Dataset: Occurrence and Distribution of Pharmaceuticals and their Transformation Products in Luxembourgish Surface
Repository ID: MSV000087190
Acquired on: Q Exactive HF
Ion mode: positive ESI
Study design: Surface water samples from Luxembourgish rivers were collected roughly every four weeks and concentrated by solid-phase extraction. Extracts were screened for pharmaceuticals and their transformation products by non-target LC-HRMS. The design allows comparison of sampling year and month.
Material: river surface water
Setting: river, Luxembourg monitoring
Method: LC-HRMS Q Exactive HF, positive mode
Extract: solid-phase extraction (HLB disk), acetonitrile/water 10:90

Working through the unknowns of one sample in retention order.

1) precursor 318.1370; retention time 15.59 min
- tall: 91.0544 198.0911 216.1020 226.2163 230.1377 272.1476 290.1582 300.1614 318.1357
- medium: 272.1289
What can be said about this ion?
Ion formula probably C17H21ClN3O+.

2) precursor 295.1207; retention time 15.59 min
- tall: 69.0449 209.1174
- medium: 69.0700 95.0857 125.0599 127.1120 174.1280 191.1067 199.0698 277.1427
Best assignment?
Small ions: 174.1280 C12H16N+, 127.1120 C8H15O+, 125.0599 C7H9O2+, 95.0857 C7H11+, 69.0700 C5H9+, 69.0449 C3H5N2+. Candidate ion formulas, none certain: C15H20ClN2O2+ (79% of fragment height). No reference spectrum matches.

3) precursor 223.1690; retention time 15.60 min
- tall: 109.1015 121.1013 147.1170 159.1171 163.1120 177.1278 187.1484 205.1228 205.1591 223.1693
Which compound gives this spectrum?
Likely formula C14H22O2 ([M+H]+, ion C14H23O2+).
Annotated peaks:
- 109.1015 = C8H13+
- 121.1013 = C9H13+
- 147.1170 = C11H15+
- 159.1171 = C12H15+
- 163.1120 = C11H15O+
- 177.1278 = C12H17O+
- 187.1484 = C14H19+
- 205.1591 = C14H21O+
- 223.1693 = precursor

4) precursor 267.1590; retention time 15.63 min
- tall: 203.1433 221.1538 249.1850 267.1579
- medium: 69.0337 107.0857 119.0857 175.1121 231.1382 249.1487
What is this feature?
Mass differences fit H2O to 249.1487, 2 H2O to 231.1382, CH2O2 to 221.1538, CH2O2 + H2O to 203.1433. Small ions: 119.0857 C9H11+, 107.0857 C8H11+, 69.0337 C4H5O+. No formula scored well. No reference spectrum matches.

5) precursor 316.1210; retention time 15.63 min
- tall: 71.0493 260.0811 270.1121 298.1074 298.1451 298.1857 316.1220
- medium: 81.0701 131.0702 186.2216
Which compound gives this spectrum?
Small ions: 81.0701 C6H9+, 71.0493 C4H7O+. No formula scored well. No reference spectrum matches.

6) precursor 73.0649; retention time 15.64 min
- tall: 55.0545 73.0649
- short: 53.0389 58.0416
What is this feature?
Likely formula C4H8O ([M+H]+, ion C4H9O+). Class: Organooxygen compounds.
Annotated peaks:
- 55.0545 = C4H7+
- 73.0649 = precursor
Structure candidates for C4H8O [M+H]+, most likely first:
- Butanone, CCC(C)=O 0.47
- 2-methylpropanal, CC(C)C=O 0.11
- something else 0.42

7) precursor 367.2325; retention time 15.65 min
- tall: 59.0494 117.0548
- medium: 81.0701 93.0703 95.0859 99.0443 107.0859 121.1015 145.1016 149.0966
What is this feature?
Ion formula probably C17H35O8+.
Annotated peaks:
- 59.0494 = C3H7O+
- 81.0701 = C6H9+
- 93.0703 = C7H9+
- 95.0859 = C7H11+
- 99.0443 = C5H7O2+
- 107.0859 = C8H11+
- 117.0548 = C5H9O3+
- 121.1015 = C9H13+
- 145.1016 = C11H13+
- 149.0966 = C10H13O+

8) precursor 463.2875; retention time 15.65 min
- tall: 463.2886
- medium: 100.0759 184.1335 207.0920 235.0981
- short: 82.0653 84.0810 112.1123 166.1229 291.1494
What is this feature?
Small ions: 166.1229 C10H16NO+, 112.1123 C7H14N+, 100.0759 C5H10NO+, 84.0810 C5H10N+, 82.0653 C5H8N+. No formula scored well. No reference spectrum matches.
